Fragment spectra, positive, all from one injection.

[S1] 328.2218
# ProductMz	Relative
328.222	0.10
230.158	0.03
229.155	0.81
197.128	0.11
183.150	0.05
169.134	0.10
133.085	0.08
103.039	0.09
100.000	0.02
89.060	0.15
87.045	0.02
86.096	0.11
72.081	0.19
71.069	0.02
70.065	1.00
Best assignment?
Tentatively Diprotin B, CC(C)CC(NC(=O)C1CCCN1C(=O)C(N)C(C)C)C(=O)O or a related isomer (C16H29N3O4, [M+H]+). Likely class: Carboxylic acids and derivatives. Estimated probability 0.52. Retention 2.2 min.
Peak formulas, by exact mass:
  70.065 C4H8N+
  72.081 C4H10N+
  86.096 C5H12N+
  103.039 C4H7O3+
  169.134 C9H17N2O+
  183.150 C10H19N2O+
  197.128 C10H17N2O2+
  229.155 C11H21N2O3+
  328.222 C16H30N3O4+ (precursor)
Possible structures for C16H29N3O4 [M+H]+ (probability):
  30% Diprotin B, CC(C)CC(NC(=O)C1CCCN1C(=O)C(N)C(C)C)C(=O)O
  11% CCC(C)C(NC(=O)C1CCCN1C(=O)C(N)C(C)C)C(=O)O
  59% none of these

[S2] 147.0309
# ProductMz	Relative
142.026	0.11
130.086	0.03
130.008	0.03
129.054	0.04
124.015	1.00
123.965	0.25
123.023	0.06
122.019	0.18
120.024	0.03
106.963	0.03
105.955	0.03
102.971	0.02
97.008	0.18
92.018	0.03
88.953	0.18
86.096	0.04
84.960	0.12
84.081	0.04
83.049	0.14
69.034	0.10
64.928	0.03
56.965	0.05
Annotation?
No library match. Formula: undetermined. Small ions: 83.049 C5H7O+, 69.034 C4H5O+. Retention 2.2 min.

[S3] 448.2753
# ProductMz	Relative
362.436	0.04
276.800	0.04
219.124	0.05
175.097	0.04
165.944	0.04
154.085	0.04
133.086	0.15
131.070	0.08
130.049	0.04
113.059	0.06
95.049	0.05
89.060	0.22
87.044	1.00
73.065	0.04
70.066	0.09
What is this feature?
Tentative composition C18H42NO11+. Estimated probability 0.66. Retention 2.5 min.
Peak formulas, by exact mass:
  87.044 C4H7O2+
  89.060 C4H9O2+
  95.049 C6H7O+
  113.059 C6H9O2+
  131.070 C6H11O3+
  133.086 C6H13O3+
  175.097 C8H15O4+
  219.124 C10H19O5+

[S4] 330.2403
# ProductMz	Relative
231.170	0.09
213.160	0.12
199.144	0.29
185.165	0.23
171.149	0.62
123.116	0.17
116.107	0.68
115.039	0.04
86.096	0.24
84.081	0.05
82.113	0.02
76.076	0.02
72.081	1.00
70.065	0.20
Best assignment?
Tentative composition C16H32N3O4+. A better scan would help confirm this. Estimated probability 0.59. Retention 2.5 min.
Peak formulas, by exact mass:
  70.065 C4H8N+
  72.081 C4H10N+
  84.081 C5H10N+
  86.096 C5H12N+
  116.107 C6H14NO+
  123.116 C9H15+
  171.149 C9H19N2O+
  185.165 C10H21N2O+
  199.144 C10H19N2O2+
  213.160 C11H21N2O2+
  231.170 C11H23N2O3+
Possible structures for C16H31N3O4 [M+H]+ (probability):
  16% Val-Val-Leu, CC(C)CC(NC(=O)C(NC(=O)C(N)C(C)C)C(C)C)C(=O)O
  10% Val-Val-Ile, CCC(C)C(NC(=O)C(NC(=O)C(N)C(C)C)C(C)C)C(=O)O
  74% none of these

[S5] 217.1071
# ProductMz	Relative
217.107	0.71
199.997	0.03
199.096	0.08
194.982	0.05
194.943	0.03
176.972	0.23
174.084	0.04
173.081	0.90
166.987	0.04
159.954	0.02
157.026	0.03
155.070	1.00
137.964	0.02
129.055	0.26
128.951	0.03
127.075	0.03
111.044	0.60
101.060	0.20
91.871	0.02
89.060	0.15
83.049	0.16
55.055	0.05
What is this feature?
[M+H]+ of C10H16O5; best candidate, uncertain: Lactone G (AA-DEG), O=C1CCCCC(=O)OCCOCCO1. Estimated probability 0.61. Retention 2.7 min.
Peak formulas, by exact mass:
  55.055 C4H7+
  83.049 C5H7O+
  89.060 C4H9O2+
  101.060 C5H9O2+
  111.044 C6H7O2+
  129.055 C6H9O3+
  155.070 C8H11O3+
  173.081 C8H13O4+
  199.096 C10H15O4+
  217.107 C10H17O5+ (precursor)
Possible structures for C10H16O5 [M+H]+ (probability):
  61% Lactone G (AA-DEG), O=C1CCCCC(=O)OCCOCCO1
  39% none of these

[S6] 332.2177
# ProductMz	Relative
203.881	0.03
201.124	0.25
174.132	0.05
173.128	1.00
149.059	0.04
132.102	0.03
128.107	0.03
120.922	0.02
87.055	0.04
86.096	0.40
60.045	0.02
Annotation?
Tentatively Ser-Ile-Leu, CCC(C)C(NC(=O)C(N)CO)C(=O)NC(CC(C)C)C(=O)O or a related isomer (C15H29N3O5, [M+H]+). Likely class: Carboxylic acids and derivatives. Estimated probability 0.51. Retention 2.7 min.
Peak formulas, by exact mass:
  86.096 C5H12N+
  173.128 C8H17N2O2+
  201.124 C9H17N2O3+
Possible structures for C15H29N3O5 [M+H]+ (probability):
  16% Ser-Ile-Ile, CCC(C)C(NC(=O)C(NC(=O)C(N)CO)C(C)CC)C(=O)O
  10% Ser-Ile-Leu, CCC(C)C(NC(=O)C(N)CO)C(=O)NC(CC(C)C)C(=O)O
  4% Ser-Leu-Leu, CC(C)CC(NC(=O)C(CC(C)C)NC(=O)C(N)CO)C(=O)O
  4% Ser-Leu-Ile, CCC(C)C(NC(=O)C(CC(C)C)NC(=O)C(N)CO)C(=O)O
  66% none of these

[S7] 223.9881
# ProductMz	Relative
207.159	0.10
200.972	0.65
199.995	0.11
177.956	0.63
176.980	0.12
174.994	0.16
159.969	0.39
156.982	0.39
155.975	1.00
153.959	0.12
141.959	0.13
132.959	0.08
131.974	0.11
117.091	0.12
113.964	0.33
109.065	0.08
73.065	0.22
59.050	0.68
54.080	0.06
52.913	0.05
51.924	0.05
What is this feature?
Reads as inorganic or metal-containing ion. Estimated probability 0.80. Retention 2.7 min.

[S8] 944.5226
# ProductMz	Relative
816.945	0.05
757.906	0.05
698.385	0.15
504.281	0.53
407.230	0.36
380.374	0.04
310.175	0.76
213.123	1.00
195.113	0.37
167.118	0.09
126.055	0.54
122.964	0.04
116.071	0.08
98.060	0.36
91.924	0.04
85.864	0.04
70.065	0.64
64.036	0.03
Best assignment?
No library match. Formula: undetermined. Small ions: 167.118 C9H15N2O+, 126.055 C6H8NO2+, 116.071 C5H10NO2+, 98.060 C5H8NO+, 70.065 C4H8N+. Retention 2.9 min.

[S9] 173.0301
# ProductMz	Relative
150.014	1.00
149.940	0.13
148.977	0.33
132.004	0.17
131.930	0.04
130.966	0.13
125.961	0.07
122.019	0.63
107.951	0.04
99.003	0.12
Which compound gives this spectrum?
Reads as inorganic or metal-containing ion. Estimated probability 0.80. Retention 3.0 min.

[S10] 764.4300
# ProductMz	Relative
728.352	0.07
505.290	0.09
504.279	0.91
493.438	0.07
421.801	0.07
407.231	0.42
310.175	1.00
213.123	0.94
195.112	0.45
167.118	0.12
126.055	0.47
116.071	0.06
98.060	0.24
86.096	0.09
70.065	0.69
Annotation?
Tentative composition C40H58N7O8+. Estimated probability 0.54. Retention 3.0 min.
Peak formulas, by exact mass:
  70.065 C4H8N+
  86.096 C5H12N+
  98.060 C5H8NO+
  116.071 C5H10NO2+
  126.055 C6H8NO2+
  167.118 C9H15N2O+
  195.112 C10H15N2O2+
  213.123 C10H17N2O3+
  310.175 C15H24N3O4+

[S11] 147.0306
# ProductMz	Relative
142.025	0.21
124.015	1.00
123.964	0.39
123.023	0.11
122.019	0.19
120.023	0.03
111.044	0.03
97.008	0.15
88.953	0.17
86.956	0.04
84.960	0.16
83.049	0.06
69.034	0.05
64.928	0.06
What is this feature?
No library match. Formula: undetermined. Small ions: 83.049 C5H7O+, 69.034 C4H5O+. Retention 3.0 min.

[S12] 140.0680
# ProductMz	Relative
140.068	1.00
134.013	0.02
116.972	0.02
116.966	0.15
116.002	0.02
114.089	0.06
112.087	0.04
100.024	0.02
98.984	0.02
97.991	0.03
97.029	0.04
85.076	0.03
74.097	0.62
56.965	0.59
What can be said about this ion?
Ion formula C5H11NNaO2+; adduct and structure open. This ion alone may not settle the call. Much of the strong signal is not assigned to this ion. Retention 3.2 min.

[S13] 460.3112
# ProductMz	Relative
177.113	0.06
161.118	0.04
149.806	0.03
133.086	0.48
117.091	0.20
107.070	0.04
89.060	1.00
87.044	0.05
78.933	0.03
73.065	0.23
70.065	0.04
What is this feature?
[M+NH4]+ of C20H42O10, probably PEG-10EO, CCOCCOCCOCCOCCOCCOCCOCCOCCOCCO. Likely class: Organooxygen compounds. Estimated probability 0.74. Retention 3.2 min.
Peak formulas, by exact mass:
  73.065 C4H9O+ (*CCOCC)
  87.044 C4H7O2+
  89.060 C4H9O2+
  107.070 C4H11O3+ (*OCCOCCO)
  117.091 C6H13O2+ (*CCOCCOCC)
  133.086 C6H13O3+
  161.118 C8H17O3+ (*CCOCCOCCOCC)
  177.113 C8H17O4+
Possible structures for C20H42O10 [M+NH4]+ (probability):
  74% PEG-10EO, CCOCCOCCOCCOCCOCCOCCOCCOCCOCCO
  26% none of these

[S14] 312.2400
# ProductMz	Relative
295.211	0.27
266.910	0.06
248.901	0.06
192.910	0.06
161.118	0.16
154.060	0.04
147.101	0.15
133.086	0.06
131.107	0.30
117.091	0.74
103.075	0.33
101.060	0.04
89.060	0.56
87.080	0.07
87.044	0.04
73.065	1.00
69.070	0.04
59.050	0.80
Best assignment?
Tentatively COCCCOCCOCCOCCOCCCOC or a related isomer (C14H30O6, [M+NH4]+). Likely class: Organooxygen compounds. Estimated probability 0.52. Retention 3.2 min.
Peak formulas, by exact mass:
  59.050 C3H7O+
  73.065 C4H9O+
  87.080 C5H11O+
  89.060 C4H9O2+
  103.075 C5H11O2+
  117.091 C6H13O2+
  131.107 C7H15O2+
  133.086 C6H13O3+
  147.101 C7H15O3+
  161.118 C8H17O3+
  295.211 C14H31O6+

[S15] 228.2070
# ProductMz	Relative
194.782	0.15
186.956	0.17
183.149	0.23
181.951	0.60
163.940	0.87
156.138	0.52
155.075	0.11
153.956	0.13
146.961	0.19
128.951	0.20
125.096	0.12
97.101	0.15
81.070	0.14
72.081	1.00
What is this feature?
Tentative composition C12H26N3O+. Retention 3.2 min.

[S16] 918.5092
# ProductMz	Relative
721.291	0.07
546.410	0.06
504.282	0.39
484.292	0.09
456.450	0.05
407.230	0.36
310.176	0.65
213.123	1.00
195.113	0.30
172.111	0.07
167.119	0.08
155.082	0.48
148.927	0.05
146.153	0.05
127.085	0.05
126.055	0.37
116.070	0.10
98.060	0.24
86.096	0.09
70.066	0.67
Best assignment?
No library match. Formula: undetermined. Small ions: 155.082 C7H11N2O2+, 126.055 C6H8NO2+, 116.070 C5H10NO2+, 98.060 C5H8NO+, 86.096 C5H12N+, 70.066 C4H8N+. Retention 3.4 min.

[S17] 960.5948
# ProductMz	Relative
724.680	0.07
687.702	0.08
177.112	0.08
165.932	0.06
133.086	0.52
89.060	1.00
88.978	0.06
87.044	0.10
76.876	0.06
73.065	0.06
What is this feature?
[M+NH4]+ of C42H86O22, probably OCCOCCOCCOCCOCCOCCOCCOCCOCCOCCOCCOCCOCCOCCOCCOCCOCCOCCOCCOCCOCCO. Likely class: Organooxygen compounds. Estimated probability 0.75. Retention 3.6 min.
Peak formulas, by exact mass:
  73.065 C4H9O+
  87.044 C4H7O2+
  89.060 C4H9O2+ (*CCOCCO)
  133.086 C6H13O3+ (*CCOCCOCCO)
  177.112 C8H17O4+ (*CCOCCOCCOCCO)
Possible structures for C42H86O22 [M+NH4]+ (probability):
  75% OCCOCCOCCOCCOCCOCCOCCOCCOCCOCCOCCOCCOCCOCCOCCOCCOCCOCCOCCOCCOCCO
  25% none of these

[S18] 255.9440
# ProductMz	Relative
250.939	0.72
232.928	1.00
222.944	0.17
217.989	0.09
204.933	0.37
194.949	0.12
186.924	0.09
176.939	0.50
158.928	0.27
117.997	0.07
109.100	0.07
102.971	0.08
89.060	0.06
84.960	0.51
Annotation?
Reads as inorganic or metal-containing ion. Estimated probability 0.80. Retention 3.6 min.

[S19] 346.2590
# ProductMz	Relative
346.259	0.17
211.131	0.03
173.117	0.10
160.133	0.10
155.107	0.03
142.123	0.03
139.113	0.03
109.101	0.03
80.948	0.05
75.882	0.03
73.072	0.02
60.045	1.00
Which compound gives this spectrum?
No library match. Tentative formulas, best first: C18H36NO5+ 0.84. Under C18H36NO5+: peaks explained: 173.117 C9H17O3+, 160.133 C8H18NO2+, 60.045 C2H6NO+. Retention 3.8 min.

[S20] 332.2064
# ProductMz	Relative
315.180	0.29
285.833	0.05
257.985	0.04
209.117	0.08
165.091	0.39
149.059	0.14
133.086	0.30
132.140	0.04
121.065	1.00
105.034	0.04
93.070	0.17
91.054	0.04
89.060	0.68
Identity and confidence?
[M+NH4]+ of C16H26O6, probably 2-[2-[2-[2-(2-phenoxyethoxy)ethoxy]ethoxy]ethoxy]ethanol, OCCOCCOCCOCCOCCOc1ccccc1. Likely class: Phenol ethers. Estimated probability 0.75. Retention 3.8 min.
Peak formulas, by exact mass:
  89.060 C4H9O2+ (*CCOCCO)
  91.054 C7H7+
  93.070 C7H9+
  105.034 C7H5O+
  121.065 C8H9O+ (*CCOc1ccccc1)
  133.086 C6H13O3+ (*CCOCCOCCO)
  149.059 C9H9O2+
  165.091 C10H13O2+ (*CCOCCOc1ccccc1)
  315.180 C16H27O6+
Possible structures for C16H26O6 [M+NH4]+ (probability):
  75% 2-[2-[2-[2-(2-phenoxyethoxy)ethoxy]ethoxy]ethoxy]ethanol, OCCOCCOCCOCCOCCOc1ccccc1
  25% none of these

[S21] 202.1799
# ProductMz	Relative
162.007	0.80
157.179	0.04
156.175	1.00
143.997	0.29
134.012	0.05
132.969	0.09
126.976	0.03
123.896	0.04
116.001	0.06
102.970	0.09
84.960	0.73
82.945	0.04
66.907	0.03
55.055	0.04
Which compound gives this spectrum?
C11H24NO2+; most likely C11H23NO2 as [M+H]+. No structure assigned. Much of the strong signal is not assigned to this ion. Retention 3.9 min.

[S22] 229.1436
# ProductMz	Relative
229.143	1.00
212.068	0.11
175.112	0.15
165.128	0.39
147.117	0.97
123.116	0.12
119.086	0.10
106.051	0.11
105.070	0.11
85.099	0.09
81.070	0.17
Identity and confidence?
A weak lead: FA 12:2;O2, C12H20O4, [M+H]+. Estimated probability 0.69. Retention 4.0 min.
Peak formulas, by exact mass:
  81.070 C6H9+
  105.070 C8H9+
  119.086 C9H11+
  123.116 C9H15+
  147.117 C11H15+
  165.128 C11H17O+
  175.112 C12H15O+
  229.143 C12H21O4+ (precursor)

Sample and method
Source: Homo sapiens
MS platform: Q Exactive
Preparation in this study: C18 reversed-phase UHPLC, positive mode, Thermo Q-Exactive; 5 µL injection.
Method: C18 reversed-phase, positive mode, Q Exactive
Time: 19:00
Title: SEED - - part 1 Jan 2018
